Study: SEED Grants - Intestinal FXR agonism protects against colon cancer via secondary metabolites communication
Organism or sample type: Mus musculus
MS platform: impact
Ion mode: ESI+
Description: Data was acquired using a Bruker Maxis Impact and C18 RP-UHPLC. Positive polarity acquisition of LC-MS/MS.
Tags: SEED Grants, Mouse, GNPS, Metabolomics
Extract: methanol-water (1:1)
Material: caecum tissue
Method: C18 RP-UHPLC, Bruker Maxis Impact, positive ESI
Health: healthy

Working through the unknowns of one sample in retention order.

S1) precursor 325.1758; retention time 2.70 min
104.052  2; 108.079  2;
110.056  2; 110.071  2;
124.062  5; 125.071  9 [C6H9N2O+];
126.054  8 [C6H8NO2+]; 137.062  2;
151.087  2; 163.089  4;
166.086  2; 171.092  2;
179.114  2; 182.052  2;
189.111  2 [C9H17O4+]; 191.081  7 [C10H11N2O2+];
192.082  2; 194.055  2;
197.084  2; 205.108  2;
207.077  3; 207.112  44 [C11H15N2O2+];
208.030  4; 208.114  4;
213.124  3; 215.077  2;
224.117  2; 225.123  41 [C11H17N2O3+];
226.071  2; 226.130  4;
244.084  2; 253.083  7;
282.116  3; 307.163  5 [C16H23N2O4+ (loss of H2O)];
317.128  2; 325.175  100 [C16H25N2O5+ (precursor)]
Interpretation: Ion formula probably C16H25N2O5+. A better scan would help confirm this. Estimated probability 0.73.

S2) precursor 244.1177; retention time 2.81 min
82.064  5 [C5H8N+]; 83.049  5 [C5H7O+];
84.058  3; 93.074  3;
96.046  9; 96.082  3;
110.060  10 [C6H8NO+]; 110.096  4;
111.043  4 [C6H7O2+]; 112.051  8;
112.076  5 [C6H10NO+]; 115.058  3;
117.069  3; 120.079  5 [C8H10N+];
124.075  9 [C7H10NO+]; 126.092  5 [C7H12NO+];
128.071  6 [C6H10NO2+]; 129.055  4 [C6H9O3+];
134.096  68 [C9H12N+]; 135.100  8;
137.083  4; 138.091  100 [C8H12NO+];
139.094  18; 152.107  22 [C9H14NO+ (loss of C2H4O4)];
162.091  7 [C10H12NO+ (loss of CH6O4)]; 170.119  7;
180.102  52 [C10H14NO2+ (loss of CH2O2 + H2O)]; 181.105  9;
198.114  5; 199.115  3
Interpretation: C11H18NO5+; most likely C11H17NO5 as [M+H]+. No structure assigned. Estimated probability 0.88.

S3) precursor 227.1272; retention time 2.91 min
91.051  5; 93.071  9;
94.063  7; 104.063  5;
107.085  25 [C8H11+]; 109.064  5 [C7H9O+];
117.069  5 [C9H9+]; 119.083  6;
121.100  100 [C9H13+]; 122.101  4;
126.057  12; 130.080  6;
131.086  23 [C10H11+ (loss of C2H8O4)]; 135.081  6;
135.117  19 [C10H15+ (loss of C2H4O4)]; 135.890  6;
136.117  6; 143.071  6 [C7H11O3+ (loss of C5H8O)];
145.101  31 [C11H13+ (loss of CH6O4)]; 146.107  6;
147.097  6; 149.094  10 [C10H13O+ (loss of C2H6O3)];
150.095  9; 151.074  9 [C9H11O2+ (loss of C3H8O2)];
154.065  9; 163.108  37;
163.147  6; 169.074  7;
172.114  5; 173.102  5;
179.118  4; 181.122  8 [C11H17O2+ (loss of CH2O2)];
183.935  6; 186.067  5;
199.861  6; 207.095  4
Interpretation: C12H19O4+; most likely C12H18O4 as [M+H]+. No structure assigned. Estimated probability 0.88.
Structure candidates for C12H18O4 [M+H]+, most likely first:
12-hydroxyjasmonic acid, O=C(O)CC1CCC(=O)C1CC=CCCO, p=0.15
5-[4-(5-oxooxolan-2-yl)butyl]oxolan-2-one, O=C1CCC(CCCCC2CCC(=O)O2)O1, p=0.10
3-(2-oxo-1-oxaspiro[4.5]decan-4-yl)propanoic acid, O=C(O)CCC1CC(=O)OC12CCCCC2, p=0.03
other, p=0.72

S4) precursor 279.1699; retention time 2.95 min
86.095  7 [C5H12N+]; 88.040  4 [C3H6NO2+];
93.073  4; 94.028  4 [C5H4NO+];
103.054  7 [C8H7+]; 104.058  7;
105.069  9 [C8H9+]; 116.069  4;
117.057  4; 120.081  100 [C8H10N+];
120.138  4; 121.051  5;
121.083  16; 123.046  4;
130.066  6; 132.081  6 [C9H10N+];
137.082  4; 142.061  4;
148.115  5; 157.054  5;
159.095  4; 160.040  4;
162.063  5; 177.067  7;
181.065  5; 194.028  5;
197.021  4; 201.125  4;
204.092  3; 206.082  4;
219.060  11; 223.086  4;
234.155  4; 241.977  3;
242.137  4; 277.060  4
Interpretation: Tentatively Phenylalanylisoleucine, CCC(C)C(NC(=O)C(N)Cc1ccccc1)C(=O)O or a related isomer (C15H22N2O3, [M+H]+). Likely class: Carboxylic acids and derivatives. Estimated probability 0.56.

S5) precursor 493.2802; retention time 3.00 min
110.091  8; 119.047  12;
120.054  10 [C6H6N3+]; 139.053  8 [C11H7+];
149.060  7 [C9H9O2+]; 155.116  12 [C8H15N2O+];
155.145  7; 169.136  8;
181.059  6 [C8H9N2O3+]; 188.070  7 [C11H10NO2+];
200.067  7 [C7H10N3O4+]; 201.128  9 [C14H17O+];
211.141  8 [C11H19N2O2+]; 214.192  10;
215.192  7; 225.121  6 [C11H17N2O3+];
229.202  26 [C11H25N4O+]; 239.154  8 [C16H19N2+];
241.075  8 [C17H9N2+]; 251.068  31 [C16H11O3+];
265.085  96 [C17H13O3+]; 266.089  31;
269.128  7; 281.088  7 [C16H13N2O3+];
307.132  6 [C20H19O3+]; 314.100  7;
322.147  11; 323.145  7 [C18H19N4O2+];
334.187  9; 348.117  8;
352.158  7; 419.192  15 [C25H27N2O4+ (loss of C3H10N2)];
450.236  16 [C26H32N3O4+ (loss of C2H5N)]; 464.244  11;
465.260  10; 493.279  100 [C28H37N4O4+ (precursor)]
Interpretation: C28H37N4O4+; most likely C28H36N4O4 as [M+H]+. No structure assigned. A better scan would help confirm this. Estimated probability 0.86.
Structure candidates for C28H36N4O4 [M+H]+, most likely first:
O=C1C2c3cc(ccc3OC2c2ccc(O)cc2)C2CC(O)=NCCCN1CCCCNCCCN2, p=0.22
O=C1CC2NCCCNCCCCN(CCCN1)C(=O)C=Cc1ccc(O)c(c1)Oc1ccc2cc1, p=0.12
O=C1CC2NCCCNCCCCN(CCCN1)C(=O)C1c3c(cccc32)OC1c1ccc(O)cc1, p=0.12
other, p=0.54

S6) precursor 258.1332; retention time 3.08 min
80.056  6; 82.065  11 [C5H8N+];
83.050  10 [C5H7O+]; 93.070  7 [C7H9+];
96.045  29 [C5H6NO+]; 98.098  6 [C6H12N+];
100.074  13 [C5H10NO+]; 106.067  7;
108.080  13 [C7H10N+]; 110.059  20 [C6H8NO+];
110.094  8 [C7H12N+]; 111.044  24 [C6H7O2+];
113.058  16 [C6H9O2+]; 116.082  6;
118.064  6 [C8H8N+]; 121.091  10;
126.090  7 [C7H12NO+]; 129.051  7;
133.098  6; 134.095  10 [C9H12N+];
136.076  6 [C8H10NO+]; 140.106  8 [C8H14NO+];
142.061  9; 148.110  27 [C10H14N+];
149.112  10; 152.107  100 [C9H14NO+];
153.113  8; 166.119  12;
169.077  8; 178.082  8;
183.090  9; 194.117  51 [C11H16NO2+ (loss of CH2O2 + H2O)];
195.123  8; 209.137  6;
212.125  17 [C11H18NO3+ (loss of CH2O2)]; 216.074  6
Interpretation: Ion formula probably C12H20NO5+. Estimated probability 0.52.

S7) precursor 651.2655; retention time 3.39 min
140.069  4; 261.124  12;
273.118  4; 303.132  65 [C16H19N2O4+];
304.133  11; 319.127  4 [C16H19N2O5+];
320.136  4 [C19H18N3O2+]; 321.143  100;
322.147  13; 589.266  5 [C32H37N4O7+ (loss of CH2O3)]
Interpretation: Ion formula probably C33H39N4O10+. Estimated probability 0.64.

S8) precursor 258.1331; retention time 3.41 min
83.051  3; 84.081  4 [C5H10N+];
96.044  8 [C5H6NO+]; 97.101  4;
110.060  12 [C6H8NO+]; 111.046  4;
114.065  4; 124.074  6 [C7H10NO+];
128.070  8 [C6H10NO2+]; 129.054  5 [C6H9O3+];
134.096  4 [C9H12N+]; 136.077  7 [C8H10NO+];
137.083  4; 138.053  4;
139.099  4; 140.106  3;
148.111  30 [C10H14N+]; 149.118  10 [C7H17O3+];
152.106  100 [C9H14NO+]; 153.108  12;
166.121  10 [C10H16NO+ (loss of C2H4O4)]; 176.108  8;
194.116  59 [C11H16NO2+ (loss of CH2O2 + H2O)]; 195.119  5;
212.124  7 [C11H18NO3+ (loss of CH2O2)]
Interpretation: C12H20NO5+; most likely C12H19NO5 as [M+H]+. No structure assigned. Estimated probability 0.71.

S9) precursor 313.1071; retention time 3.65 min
107.049  9 [C7H7O+]; 115.054  5 [C9H7+];
145.063  4; 147.043  5 [C9H7O2+];
149.059  5 [C9H9O2+]; 156.078  4;
173.059  15 [C11H9O2+]; 179.085  10 [C14H11+];
182.070  8; 193.103  9;
197.096  11 [C14H13O+]; 203.085  7 [C16H11+];
206.072  6; 207.079  22 [C15H11O+];
208.085  4; 210.068  18;
211.073  5; 219.076  5;
221.096  50 [C16H13O+ (loss of C2H4O4)]; 222.099  14;
223.078  4; 225.090  56 [C15H13O2+ (loss of C3H4O3)];
226.095  10; 231.080  17 [C17H11O+ (loss of CH6O4)];
232.084  5; 239.105  8 [C16H15O2+ (loss of C2H2O3)];
249.091  68 [C17H13O2+ (loss of CH2O2 + H2O)]; 250.092  13;
253.087  6; 260.082  4;
267.100  100 [C17H15O3+ (loss of CH2O2)]; 268.103  9;
277.087  25 [C18H13O3+ (loss of 2 H2O)]; 278.087  8;
295.095  20 [C18H15O4+ (loss of H2O)]; 296.104  7
Interpretation: C18H17O5+; most likely C18H16O5 as [M+H]+. No structure assigned. Estimated probability 0.89.

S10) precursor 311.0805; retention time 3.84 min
92.050  11 [C6H6N+ (*c1ccc(N)cc1)]; 108.044  48 [C6H6NO+];
109.048  4; 110.060  3;
127.050  4; 141.053  7 [C7H9O3+];
154.060  17 [C6H8N3O2+ (*Nc1cc(OC)nc(OC)n1)]; 155.068  7;
156.011  23 [C6H6NO2S+ (*S(=O)(=O)c1ccc(N)cc1)]; 156.076  100 [C6H10N3O2+ (*Nc1cc(OC)nc(OC)n1)];
157.080  8; 173.058  16;
218.022  8 [C6H8N3O4S+ (*S(=O)(=O)Nc1cc(OC)nc(OC)n1)]; 230.079  8;
245.103  15 [C12H13N4O2+ (loss of H2O2S)]; 311.080  15 [C12H15N4O4S+ (precursor)]
Interpretation: Likely Sulfadimethoxine, COc1cc(NS(=O)(=O)c2ccc(N)cc2)nc(OC)n1 (C12H14N4O4S, [M+H]+). Likely class: Benzene and substituted derivatives. Estimated probability 0.78.
Structure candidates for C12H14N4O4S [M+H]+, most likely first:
Sulfadimethoxine, COc1cc(NS(=O)(=O)c2ccc(N)cc2)nc(OC)n1, p=0.78
sulphamoprine, COc1cc(OC)nc(NS(=O)(=O)c2ccc(N)cc2)n1, p=0.09
Sulfadoxine, COc1ncnc(NS(=O)(=O)c2ccc(N)cc2)c1OC, p=0.05
other, p=0.08

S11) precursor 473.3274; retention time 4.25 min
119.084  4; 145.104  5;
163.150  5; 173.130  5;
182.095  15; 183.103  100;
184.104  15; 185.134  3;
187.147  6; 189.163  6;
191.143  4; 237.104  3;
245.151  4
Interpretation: Ion formula probably C29H45O5+. A better scan would help confirm this.

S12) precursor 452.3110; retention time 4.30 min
93.044  5 [C5H5N2+]; 95.056  9;
109.102  5 [C8H13+]; 110.071  53 [C5H8N3+];
111.073  6; 113.072  5 [C5H9N2O+];
113.094  6; 119.086  7 [C9H11+];
149.131  4 [C11H17+]; 156.076  45 [C6H10N3O2+];
157.097  8 [C7H13N2O2+]; 161.132  7 [C12H17+];
171.112  6 [C8H15N2O2+]; 175.150  7;
184.104  4; 185.130  9 [C14H17+];
187.149  6 [C14H19+]; 253.194  7;
265.195  5; 271.104  5;
271.206  5 [C19H27O+]; 283.244  6;
287.075  5; 288.116  4;
289.217  5 [C19H29O2+]; 322.709  5;
327.099  5; 360.255  4;
388.302  6; 406.309  43;
407.308  5; 408.277  5;
414.305  4; 433.236  5;
434.329  6; 452.308  100 [C24H42N3O5+ (precursor)]
Interpretation: C24H42N3O5+; most likely C24H41N3O5 as [M+H]+. No structure assigned. A better scan would help confirm this. Estimated probability 0.73.
Structure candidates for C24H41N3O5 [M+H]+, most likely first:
O=C(O)CCCCCCCCCCCCCCCCC(=O)NC(Cc1cnc[nH]1)C(=O)O (in silico), p=0.17
other, p=0.83

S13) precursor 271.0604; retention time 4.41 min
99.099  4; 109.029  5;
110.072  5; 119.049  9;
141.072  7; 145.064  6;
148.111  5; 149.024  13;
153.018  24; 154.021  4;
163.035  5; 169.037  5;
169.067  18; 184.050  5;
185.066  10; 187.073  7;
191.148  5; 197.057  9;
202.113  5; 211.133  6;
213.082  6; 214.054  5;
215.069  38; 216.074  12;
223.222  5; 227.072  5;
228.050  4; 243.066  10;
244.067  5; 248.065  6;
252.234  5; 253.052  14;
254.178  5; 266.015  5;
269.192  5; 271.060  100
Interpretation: Ion formula C15H11O5+; adduct and structure open.

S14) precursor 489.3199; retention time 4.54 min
93.069  6 [C7H9+]; 119.085  12 [C9H11+];
121.101  7 [C9H13+]; 131.085  9 [C10H11+];
133.101  12 [C10H13+]; 135.082  6;
145.100  13 [C11H13+]; 157.101  15 [C12H13+];
159.116  26 [C12H15+]; 161.131  46 [C12H17+];
171.115  10 [C13H15+]; 173.133  28 [C13H17+];
175.148  9 [C13H19+]; 177.127  9 [C12H17O+];
183.116  6 [C14H15+]; 185.133  7 [C14H17+];
187.110  7 [C13H15O+]; 187.148  21 [C14H19+];
189.125  10 [C13H17O+]; 189.163  7 [C14H21+];
197.117  100 [C11H17O3+]; 198.120  20;
199.146  10 [C15H19+]; 201.128  8 [C14H17O+];
201.163  8 [C15H21+]; 203.142  7 [C14H19O+];
205.119  13 [C13H17O2+]; 211.149  7 [C16H19+];
215.140  8 [C15H19O+]; 217.158  9 [C15H21O+];
219.136  10 [C14H19O2+]; 229.158  7 [C16H21O+];
233.150  6 [C15H21O2+]; 407.292  7 [C28H39O2+ (loss of CH6O4)];
425.302  8 [C28H41O3+ (loss of CH2O2 + H2O)]; 453.296  8 [C29H41O4+ (loss of 2 H2O)]
Interpretation: Ion formula probably C29H45O6+. Estimated probability 0.89.
Structure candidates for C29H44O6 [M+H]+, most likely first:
CC1(C)CCC2(C(=O)O)CCC3=C(CCC4C3(C)CCC3C4(C)CC(O)C(O)C3(C)C(=O)O)C2C1, p=0.15
other, p=0.85

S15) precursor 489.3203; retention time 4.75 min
93.067  6; 107.086  5 [C8H11+];
109.098  6; 131.087  7;
133.102  8; 145.104  6;
147.080  5 [C10H11O+]; 157.101  6 [C12H13+];
159.115  15 [C12H15+]; 161.133  12;
169.101  7 [C13H13+]; 173.131  8 [C13H17+];
174.134  5; 175.148  5 [C13H19+];
177.163  8 [C13H21+]; 177.186  5;
182.095  5; 185.134  11;
191.142  6 [C13H19O+]; 196.111  9;
197.117  100 [C11H17O3+]; 198.121  25;
201.162  5 [C15H21+]; 203.143  9 [C14H19O+];
205.156  7 [C14H21O+]; 211.145  6 [C16H19+];
215.107  5 [C14H15O2+]; 245.151  11 [C16H21O2+];
259.168  5 [C17H23O2+]; 261.147  5 [C16H21O3+];
273.176  5; 389.282  5 [C28H37O+];
453.300  5 [C29H41O4+ (loss of 2 H2O)]; 471.307  5 [C29H43O5+ (loss of H2O)];
487.303  6; 489.322  6 [C29H45O6+ (precursor)]
Interpretation: Ion formula probably C29H45O6+. A better scan would help confirm this. Estimated probability 0.78.
